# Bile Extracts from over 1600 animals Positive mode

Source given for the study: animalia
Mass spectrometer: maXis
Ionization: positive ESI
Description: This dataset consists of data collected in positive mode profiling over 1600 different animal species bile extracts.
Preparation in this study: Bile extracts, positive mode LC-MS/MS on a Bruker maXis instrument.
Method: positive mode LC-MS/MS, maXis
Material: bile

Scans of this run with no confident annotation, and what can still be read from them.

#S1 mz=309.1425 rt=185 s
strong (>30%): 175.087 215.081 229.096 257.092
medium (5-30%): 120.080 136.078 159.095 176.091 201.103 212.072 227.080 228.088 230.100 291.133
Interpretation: Formula candidates: C15H21N2O5+ (score 0.64, explains 80%). If right, neutral C15H20N2O5, [M+H]+. Under C15H21N2O5+: fragment formulas: 291.133 C15H19N2O4+, 257.092 C14H13N2O3+, 229.096 C13H13N2O2+, 227.080 C13H11N2O2+, 215.081 C12H11N2O2+, 212.072 C13H10NO2+, 201.103 C12H13N2O+, 175.087 C10H11N2O+, 120.080 C8H10N+. Losses from the precursor: H2O to 291.133.

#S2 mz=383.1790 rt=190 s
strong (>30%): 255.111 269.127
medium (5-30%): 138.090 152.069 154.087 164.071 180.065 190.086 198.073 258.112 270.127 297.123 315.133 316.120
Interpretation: Formula candidates: C18H27N2O7+ (score 0.20, explains 93%). Small ions: 154.087 C8H12NO2+.

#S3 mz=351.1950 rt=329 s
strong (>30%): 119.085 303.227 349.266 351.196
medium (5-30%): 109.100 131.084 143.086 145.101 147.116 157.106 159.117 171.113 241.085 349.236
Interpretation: Small ions: 159.117 C12H15+.
